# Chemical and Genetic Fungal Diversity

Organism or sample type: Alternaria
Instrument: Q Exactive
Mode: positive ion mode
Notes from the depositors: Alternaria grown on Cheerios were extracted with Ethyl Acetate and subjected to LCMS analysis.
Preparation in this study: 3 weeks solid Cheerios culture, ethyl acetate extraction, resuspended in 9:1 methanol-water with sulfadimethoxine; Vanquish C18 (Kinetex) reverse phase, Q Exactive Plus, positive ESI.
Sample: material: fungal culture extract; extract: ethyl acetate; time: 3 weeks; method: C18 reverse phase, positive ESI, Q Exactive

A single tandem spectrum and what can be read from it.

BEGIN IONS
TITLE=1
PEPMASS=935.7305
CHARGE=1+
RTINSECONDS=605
67.0544 8 C5H7+
81.0699 13 C6H9+
95.0856 12 C7H11+
109.1012 7 C8H13+
313.2738 14 C19H37O3+
314.2771 7
335.2191 11 C18H32NaO4+
337.2349 17 C18H34NaO4+
337.2743 10 C21H37O3+
338.2766 6
576.5072 6
653.4737 9 C39H66NaO6+
655.4899 21 C39H68NaO6+
935.7301 100 C57H100NaO8+ (precursor)
END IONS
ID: Likely formula C57H100O8 ([M+Na]+, ion C57H100NaO8+). A better scan would help confirm this.
